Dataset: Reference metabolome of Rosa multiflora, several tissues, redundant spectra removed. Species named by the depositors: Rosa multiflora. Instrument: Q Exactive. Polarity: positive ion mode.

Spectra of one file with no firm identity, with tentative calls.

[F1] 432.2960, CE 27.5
m/z:57.034, int:0.217, assignment:C3H5O+
m/z:67.055, int:0.311, assignment:C5H7+
m/z:69.071, int:0.112, assignment:C5H9+
m/z:79.055, int:0.273, assignment:C6H7+
m/z:81.071, int:0.448, assignment:C6H9+
m/z:85.065, int:0.101, assignment:C5H9O+
m/z:91.055, int:0.120, assignment:C7H7+
m/z:93.071, int:0.249, assignment:C7H9+
m/z:95.086, int:0.426, assignment:C7H11+
m/z:105.070, int:0.136, assignment:C8H9+
m/z:107.086, int:0.221, assignment:C8H11+
m/z:109.102, int:0.254, assignment:C8H13+
m/z:119.086, int:0.201, assignment:C9H11+
m/z:121.102, int:0.293, assignment:C9H13+
m/z:123.117, int:0.097, assignment:C9H15+
m/z:133.102, int:0.215, assignment:C10H13+
m/z:135.117, int:0.177, assignment:C10H15+
m/z:145.101, int:0.154, assignment:C11H13+
m/z:147.117, int:0.174, assignment:C11H15+
m/z:159.117, int:0.097, assignment:C12H15+
m/z:161.133, int:0.090, assignment:C12H17+
m/z:175.148, int:0.121, assignment:C13H19+
m/z:187.148, int:0.123, assignment:C14H19+
m/z:231.211, int:0.090, assignment:C17H27+
m/z:249.221, int:0.123, assignment:C17H29O+
m/z:277.217, int:0.677
m/z:295.228, int:1.000, assignment:C18H31O3+
m/z:337.237, int:0.133, assignment:C20H33O4+
-> Ion formula probably C22H42NO7+. This spectrum alone may not be enough to confirm it. Confidence 0.57.

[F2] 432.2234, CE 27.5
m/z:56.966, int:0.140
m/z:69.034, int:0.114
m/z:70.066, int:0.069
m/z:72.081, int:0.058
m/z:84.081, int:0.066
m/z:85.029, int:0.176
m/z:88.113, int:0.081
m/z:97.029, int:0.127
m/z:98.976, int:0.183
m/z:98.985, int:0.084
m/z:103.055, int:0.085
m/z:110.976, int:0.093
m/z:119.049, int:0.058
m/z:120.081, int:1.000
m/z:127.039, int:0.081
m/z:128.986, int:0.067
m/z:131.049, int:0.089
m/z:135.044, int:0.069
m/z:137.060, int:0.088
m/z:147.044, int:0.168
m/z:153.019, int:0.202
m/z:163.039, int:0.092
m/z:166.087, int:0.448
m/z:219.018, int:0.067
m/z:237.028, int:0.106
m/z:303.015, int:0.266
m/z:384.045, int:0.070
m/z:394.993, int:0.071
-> Tentative formulas, best first: C20H34NO9+ 0.59. Assuming C20H34NO9+: assigned ions: 166.087 C9H12NO2+, 163.039 C9H7O3+, 153.019 C7H5O4+, 147.044 C9H7O2+, 137.060 C8H9O2+, 135.044 C8H7O2+, 131.049 C9H7O+, 127.039 C6H7O3+, 119.049 C8H7O+, 103.055 C8H7+, 97.029 C5H5O2+, 85.029 C4H5O2+, 69.034 C4H5O+.

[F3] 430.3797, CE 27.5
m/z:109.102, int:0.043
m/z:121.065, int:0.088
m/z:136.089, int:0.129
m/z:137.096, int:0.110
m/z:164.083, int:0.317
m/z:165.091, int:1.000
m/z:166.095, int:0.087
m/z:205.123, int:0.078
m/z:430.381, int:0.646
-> Fragments with one fitting formula: 137.096 C9H13O+, 121.065 C8H9O+.

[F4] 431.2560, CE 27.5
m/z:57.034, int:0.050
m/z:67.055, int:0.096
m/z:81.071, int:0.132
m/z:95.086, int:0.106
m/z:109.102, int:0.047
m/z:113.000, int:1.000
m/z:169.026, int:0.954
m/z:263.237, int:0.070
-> Tentative formulas, best first: C22H40O6P+ 0.61; C24H40KO4+ 0.11; C27H36NaO3+ 0.08. If right, neutral C22H39O6P, [M+H]+. Assuming C22H40O6P+: fragment formulas: 263.237 C18H31O+, 169.026 C4H10O5P+, 113.000 CH6O4P+, 109.102 C8H13+, 95.086 C7H11+, 81.071 C6H9+, 67.055 C5H7+, 57.034 C3H5O+.

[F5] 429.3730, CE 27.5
m/z:57.071, int:0.050, assignment:C4H9+
m/z:81.071, int:0.051, assignment:C6H9+
m/z:109.102, int:0.044, assignment:C8H13+
m/z:137.096, int:0.092, assignment:C9H13O+
m/z:149.096, int:0.056, assignment:C10H13O+
m/z:165.091, int:1.000, assignment:C10H13O2+
m/z:177.091, int:0.041, assignment:C11H13O2+
m/z:191.107, int:0.042, assignment:C12H15O2+
m/z:205.122, int:0.227, assignment:C13H17O2+
m/z:429.373, int:0.079, assignment:C29H49O2+ precursor
-> Ion C29H49O2+, likely [M+H]+ of C29H48O2; structure open. Likely class: Prenol lipids. Confidence 0.71.
Chance of each structure: Cc1c(C)c2c(c(C)c1O)CCC(C)(C=CCC(C)CCCC(C)CCCC(C)C)O2 as [M+H]+, p=15% | Cc1c(C)c2c(c(C)c1O)CCC(C)(CCCC(C)CCCC(C)CCCC(C)(C)O)O2 as [M+H-H2O]+, p=6% | Cc1c(C)c2c(c(C)c1O)CCC(C)(CCCC(C)CC(O)CC(C)CCCC(C)C)O2 as [M+H-H2O]+, p=3% | none of these, p=76%

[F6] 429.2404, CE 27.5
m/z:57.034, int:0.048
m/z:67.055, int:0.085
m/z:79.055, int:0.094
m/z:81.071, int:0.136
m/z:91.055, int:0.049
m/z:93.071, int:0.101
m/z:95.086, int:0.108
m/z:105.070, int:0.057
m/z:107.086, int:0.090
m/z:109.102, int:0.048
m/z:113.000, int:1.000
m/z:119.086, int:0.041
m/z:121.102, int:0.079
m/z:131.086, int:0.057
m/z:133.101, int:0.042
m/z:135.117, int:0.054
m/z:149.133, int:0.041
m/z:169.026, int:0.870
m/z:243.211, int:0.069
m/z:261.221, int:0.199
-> Tentative formulas, best first: C22H38O6P+ 0.65. If right, neutral C22H37O6P, [M+H]+. Assuming C22H38O6P+: assigned ions: 261.221 C18H29O+, 243.211 C18H27+, 169.026 C4H10O5P+, 149.133 C11H17+, 135.117 C10H15+, 133.101 C10H13+, 131.086 C10H11+, 121.102 C9H13+, 119.086 C9H11+, 113.000 CH6O4P+, 109.102 C8H13+, 107.086 C8H11+, 105.070 C8H9+, 95.086 C7H11+, 93.071 C7H9+, 91.055 C7H7+, 81.071 C6H9+, 79.055 C6H7+, 67.055 C5H7+, 57.034 C3H5O+.

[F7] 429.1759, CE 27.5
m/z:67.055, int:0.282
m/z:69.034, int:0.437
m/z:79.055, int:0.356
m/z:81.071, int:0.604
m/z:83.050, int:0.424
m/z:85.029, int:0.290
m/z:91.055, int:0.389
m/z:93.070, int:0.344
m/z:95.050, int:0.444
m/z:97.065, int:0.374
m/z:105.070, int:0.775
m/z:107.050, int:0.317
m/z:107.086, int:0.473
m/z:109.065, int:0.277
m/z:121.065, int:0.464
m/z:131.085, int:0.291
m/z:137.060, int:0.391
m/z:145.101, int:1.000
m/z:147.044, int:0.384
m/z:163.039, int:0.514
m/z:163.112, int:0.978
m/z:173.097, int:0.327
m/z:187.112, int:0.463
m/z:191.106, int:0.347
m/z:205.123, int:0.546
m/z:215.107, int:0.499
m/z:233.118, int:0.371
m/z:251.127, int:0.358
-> Mass differences fit C12H20O10 to 105.070. Fragments with one fitting formula: 163.112 C11H15O+, 145.101 C11H13+, 121.065 C8H9O+, 109.065 C7H9O+, 107.086 C8H11+, 107.050 C7H7O+, 105.070 C8H9+, 97.065 C6H9O+, 95.050 C6H7O+, 93.070 C7H9+, 91.055 C7H7+, 85.029 C4H5O2+, 83.050 C5H7O+, 79.055 C6H7+.

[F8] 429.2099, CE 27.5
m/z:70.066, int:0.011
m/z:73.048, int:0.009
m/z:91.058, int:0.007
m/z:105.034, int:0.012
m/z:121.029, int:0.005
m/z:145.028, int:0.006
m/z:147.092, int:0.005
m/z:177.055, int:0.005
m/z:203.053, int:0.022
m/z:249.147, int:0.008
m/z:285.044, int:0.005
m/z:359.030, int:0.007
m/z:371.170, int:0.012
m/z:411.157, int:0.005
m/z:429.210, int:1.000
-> Mass differences fit C6H12O6 to 249.147. Fragments with one fitting formula: 147.092 C9H11N2+.

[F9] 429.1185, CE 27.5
m/z:89.039, int:0.088, assignment:C7H5+
m/z:105.034, int:0.333, assignment:C7H5O+
m/z:117.034, int:0.119, assignment:C8H5O+
m/z:135.044, int:0.198, assignment:C8H7O2+
m/z:145.029, int:0.146, assignment:C9H5O2+
m/z:163.039, int:1.000, assignment:C9H7O3+
m/z:247.061, int:0.042, assignment:C13H11O5+
-> Ion formula probably C22H21O9+. Confidence 0.84.

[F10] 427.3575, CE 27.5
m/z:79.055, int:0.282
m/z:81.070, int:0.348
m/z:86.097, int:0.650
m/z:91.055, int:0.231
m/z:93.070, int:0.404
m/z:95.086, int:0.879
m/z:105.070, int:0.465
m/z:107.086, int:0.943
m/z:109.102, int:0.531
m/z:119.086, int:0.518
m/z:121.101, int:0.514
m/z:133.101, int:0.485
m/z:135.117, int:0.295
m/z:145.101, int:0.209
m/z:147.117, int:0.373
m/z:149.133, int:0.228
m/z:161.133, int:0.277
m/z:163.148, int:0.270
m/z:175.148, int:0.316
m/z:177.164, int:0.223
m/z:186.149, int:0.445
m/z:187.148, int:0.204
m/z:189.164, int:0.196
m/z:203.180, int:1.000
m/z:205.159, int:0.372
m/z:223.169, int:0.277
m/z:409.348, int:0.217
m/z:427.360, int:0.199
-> Mass differences fit H2O to 409.348. Fragments with one fitting formula: 163.148 C12H19+, 161.133 C12H17+, 149.133 C11H17+, 147.117 C11H15+, 145.101 C11H13+, 135.117 C10H15+, 133.101 C10H13+, 121.101 C9H13+, 119.086 C9H11+, 109.102 C8H13+, 107.086 C8H11+, 105.070 C8H9+, 95.086 C7H11+, 93.070 C7H9+, 91.055 C7H7+, 86.097 C5H12N+, 81.070 C6H9+.

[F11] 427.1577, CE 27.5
m/z:150.078, int:1.000, assignment:C6H8N5+
m/z:295.115, int:0.185, assignment:C11H15N6O4+
-> Tentatively CC(O)C(NC(=O)N(C)c1ncnc2c1ncn2C1OC(CO)C(O)C1O)C(=O)O (C16H22N6O8, [M+H]+). Likely class: Purine nucleosides. Confidence 0.51.
Chance of each structure for C16H22N6O8 [M+H]+: CC(O)C(NC(=O)N(C)c1ncnc2c1ncn2C1OC(CO)C(O)C1O)C(=O)O, p=51% | none of these, p=49%

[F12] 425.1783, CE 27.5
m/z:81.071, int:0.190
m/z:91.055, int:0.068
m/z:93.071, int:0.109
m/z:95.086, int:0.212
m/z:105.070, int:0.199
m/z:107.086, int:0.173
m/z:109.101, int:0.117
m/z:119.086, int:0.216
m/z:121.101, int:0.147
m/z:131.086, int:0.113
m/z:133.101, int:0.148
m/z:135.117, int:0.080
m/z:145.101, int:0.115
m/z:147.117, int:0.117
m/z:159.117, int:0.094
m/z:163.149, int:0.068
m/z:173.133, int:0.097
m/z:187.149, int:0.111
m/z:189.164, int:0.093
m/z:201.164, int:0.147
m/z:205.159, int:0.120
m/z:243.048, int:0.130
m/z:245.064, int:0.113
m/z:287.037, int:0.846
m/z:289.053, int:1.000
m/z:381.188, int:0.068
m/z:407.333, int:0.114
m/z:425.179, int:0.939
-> Tentative formulas, best first: C25H29O4S+ 0.69; C19H30NaO9+ 0.27. If right, neutral C25H28O4S, [M+H]+. Assuming C25H29O4S+: assigned ions: 381.188 C24H29O2S+, 289.053 C15H13O4S+, 287.037 C15H11O4S+, 245.064 C14H13O2S+, 243.048 C14H11O2S+, 205.159 C14H21O+, 201.164 C15H21+, 189.164 C14H21+, 187.149 C14H19+, 173.133 C13H17+, 163.149 C12H19+, 159.117 C12H15+, 147.117 C11H15+, 145.101 C11H13+, 135.117 C10H15+, 133.101 C10H13+, 131.086 C10H11+, 121.101 C9H13+, 119.086 C9H11+, 109.101 C8H13+, 107.086 C8H11+, 105.070 C8H9+, 95.086 C7H11+, 93.071 C7H9+, 91.055 C7H7+, 81.071 C6H9+.

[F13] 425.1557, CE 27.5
m/z:81.034, int:0.065, assignment:C5H5O+
m/z:85.029, int:0.153, assignment:C4H5O2+
m/z:94.066, int:0.063, assignment:C6H8N+
m/z:123.045, int:0.088, assignment:C7H7O2+
m/z:128.034, int:0.093, assignment:C5H6NO3+
m/z:130.065, int:0.414, assignment:C9H8N+
m/z:132.045, int:0.090, assignment:C8H6NO+
m/z:147.044, int:0.103, assignment:C9H7O2+
m/z:149.046, int:0.077, assignment:C5H9O5+
m/z:157.076, int:1.000, assignment:C10H9N2+
m/z:158.060, int:0.379, assignment:C10H8NO+
m/z:159.092, int:0.183, assignment:C10H11N2+
m/z:166.073, int:0.069
m/z:175.087, int:0.411, assignment:C10H11N2O+
m/z:185.072, int:0.106, assignment:C11H9N2O+
m/z:199.087, int:0.115, assignment:C12H11N2O+
m/z:201.103, int:0.165, assignment:C12H13N2O+
m/z:203.082, int:0.682, assignment:C11H11N2O2+
m/z:208.083, int:0.137
m/z:216.088, int:0.061, assignment:C9H14NO5+
m/z:217.098, int:0.092, assignment:C12H13N2O2+
m/z:218.067, int:0.064, assignment:C8H12NO6+
m/z:221.092, int:0.131, assignment:C11H13N2O3+
m/z:245.045, int:0.066, assignment:C13H9O5+
m/z:245.092, int:0.305, assignment:C13H13N2O3+
m/z:263.103, int:0.891, assignment:C13H15N2O4+
m/z:341.115, int:0.067
m/z:407.076, int:0.083
-> Ion formula probably C19H25N2O9+. Confidence 0.80.

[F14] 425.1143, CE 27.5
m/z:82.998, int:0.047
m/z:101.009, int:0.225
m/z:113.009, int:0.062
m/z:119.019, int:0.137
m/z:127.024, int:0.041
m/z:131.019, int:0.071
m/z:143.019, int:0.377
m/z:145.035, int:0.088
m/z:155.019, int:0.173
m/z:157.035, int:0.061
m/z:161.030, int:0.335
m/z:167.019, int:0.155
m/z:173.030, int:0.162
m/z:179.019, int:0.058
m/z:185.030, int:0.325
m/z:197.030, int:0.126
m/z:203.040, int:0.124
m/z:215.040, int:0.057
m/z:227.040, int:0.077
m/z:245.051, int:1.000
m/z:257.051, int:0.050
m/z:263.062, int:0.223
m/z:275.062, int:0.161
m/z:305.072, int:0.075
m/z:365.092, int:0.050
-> Mass differences fit C6H10O5 to 263.062, C6H12O6 to 245.051, C12H20O10 to 101.009. Tentative formulas, best first: C20H22N2NaO5S+ 0.12.

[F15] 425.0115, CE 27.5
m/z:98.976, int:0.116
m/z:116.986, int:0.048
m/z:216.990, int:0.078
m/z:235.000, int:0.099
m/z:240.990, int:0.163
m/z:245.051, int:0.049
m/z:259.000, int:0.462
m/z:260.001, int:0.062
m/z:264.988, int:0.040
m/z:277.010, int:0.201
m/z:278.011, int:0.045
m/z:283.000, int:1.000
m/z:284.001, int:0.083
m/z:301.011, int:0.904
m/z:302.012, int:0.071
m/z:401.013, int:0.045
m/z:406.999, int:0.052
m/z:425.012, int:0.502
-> Likely metal adduct ion. Confidence 0.53.

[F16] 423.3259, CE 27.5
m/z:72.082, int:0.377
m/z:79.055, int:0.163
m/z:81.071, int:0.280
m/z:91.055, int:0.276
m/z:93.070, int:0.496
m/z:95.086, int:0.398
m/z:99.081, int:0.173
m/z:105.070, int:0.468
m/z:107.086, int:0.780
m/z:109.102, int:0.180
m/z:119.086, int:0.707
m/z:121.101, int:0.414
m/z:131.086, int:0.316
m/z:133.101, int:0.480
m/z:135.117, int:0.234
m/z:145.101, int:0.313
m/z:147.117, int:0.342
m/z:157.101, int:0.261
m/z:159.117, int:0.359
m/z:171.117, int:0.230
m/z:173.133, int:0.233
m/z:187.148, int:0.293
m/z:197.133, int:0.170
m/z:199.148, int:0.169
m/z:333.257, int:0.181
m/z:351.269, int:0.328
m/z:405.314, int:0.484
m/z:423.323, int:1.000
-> Fragments with one fitting formula: 173.133 C13H17+, 171.117 C13H15+, 159.117 C12H15+, 157.101 C12H13+, 147.117 C11H15+, 145.101 C11H13+, 135.117 C10H15+, 133.101 C10H13+, 131.086 C10H11+, 121.101 C9H13+, 119.086 C9H11+, 109.102 C8H13+, 107.086 C8H11+, 105.070 C8H9+, 99.081 C6H11O+, 95.086 C7H11+, 93.070 C7H9+, 91.055 C7H7+, 79.055 C6H7+.

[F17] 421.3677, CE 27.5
m/z:55.055, int:0.383, assignment:C4H7+
m/z:57.071, int:0.366, assignment:C4H9+
m/z:67.055, int:0.186, assignment:C5H7+
m/z:69.071, int:0.517, assignment:C5H9+
m/z:71.086, int:0.249, assignment:C5H11+
m/z:81.071, int:0.323, assignment:C6H9+
m/z:83.050, int:0.566, assignment:C5H7O+
m/z:83.086, int:0.287, assignment:C6H11+
m/z:93.070, int:0.153, assignment:C7H9+
m/z:95.086, int:0.325, assignment:C7H11+
m/z:97.102, int:0.159, assignment:C7H13+
m/z:105.070, int:0.160, assignment:C8H9+
m/z:107.086, int:0.177, assignment:C8H11+
m/z:109.102, int:0.205, assignment:C8H13+
m/z:119.086, int:0.171, assignment:C9H11+
m/z:121.102, int:0.135, assignment:C9H13+
m/z:123.081, int:0.129, assignment:C8H11O+
m/z:133.101, int:0.131, assignment:C10H13+
m/z:137.060, int:0.291, assignment:C8H9O2+
m/z:147.117, int:0.145, assignment:C11H15+
m/z:161.096, int:0.243, assignment:C11H13O+
m/z:161.132, int:0.131, assignment:C12H17+
m/z:175.112, int:0.142, assignment:C12H15O+
m/z:189.128, int:0.216, assignment:C13H17O+
m/z:375.363, int:0.463, assignment:C26H47O+
m/z:385.347, int:0.169, assignment:C27H45O+
m/z:403.357, int:1.000, assignment:C27H47O2+
m/z:421.368, int:0.894, assignment:C27H49O3+ precursor
-> Ion C27H49O3+, likely [M+H]+ of C27H48O3; structure open. Confidence 0.71.

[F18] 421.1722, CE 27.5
m/z:137.060, int:0.061, assignment:C8H9O2+
m/z:147.044, int:0.081, assignment:C9H7O2+
m/z:172.087, int:0.057, assignment:C10H10N3+
m/z:175.075, int:0.042, assignment:C11H11O2+
m/z:187.074, int:0.097
m/z:199.074, int:0.088
m/z:216.077, int:0.050, assignment:C11H10N3O2+
m/z:216.101, int:0.051
m/z:243.088, int:0.537, assignment:C12H11N4O2+
m/z:244.096, int:1.000, assignment:C12H12N4O2+•
m/z:378.154, int:0.407, assignment:C17H22N4O6+•
m/z:379.161, int:0.439, assignment:C17H23N4O6+
m/z:421.171, int:0.088, assignment:C19H25N4O7+ precursor
-> Ion C19H25N4O7+, likely [M+H]+ of C19H24N4O7; structure open. Confidence 0.90.
Chance of each structure for C19H24N4O7 [M+H]+: CC(=O)N1c2cc(C)c(C)cc2N(CC(O)C(O)C(O)CO)c2[nH]c(=O)[nH]c(=O)c21 (in silico), p=20% | none of these, p=80%

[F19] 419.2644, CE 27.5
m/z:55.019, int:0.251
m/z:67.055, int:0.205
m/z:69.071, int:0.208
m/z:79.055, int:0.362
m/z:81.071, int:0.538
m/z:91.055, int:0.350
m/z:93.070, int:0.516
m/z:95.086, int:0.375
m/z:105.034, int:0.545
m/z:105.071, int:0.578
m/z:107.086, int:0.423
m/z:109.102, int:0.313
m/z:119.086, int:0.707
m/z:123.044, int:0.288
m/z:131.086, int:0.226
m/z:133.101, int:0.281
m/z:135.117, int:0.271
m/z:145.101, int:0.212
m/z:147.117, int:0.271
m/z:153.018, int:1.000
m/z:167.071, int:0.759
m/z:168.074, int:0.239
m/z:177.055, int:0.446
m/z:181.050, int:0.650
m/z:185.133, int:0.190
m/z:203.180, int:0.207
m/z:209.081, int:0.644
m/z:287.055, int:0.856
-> Fragments with one fitting formula: 167.071 C9H11O3+, 147.117 C11H15+, 145.101 C11H13+, 135.117 C10H15+, 131.086 C10H11+, 123.044 C7H7O2+, 119.086 C9H11+, 109.102 C8H13+, 107.086 C8H11+, 105.071 C8H9+, 95.086 C7H11+, 93.070 C7H9+, 91.055 C7H7+, 79.055 C6H7+.
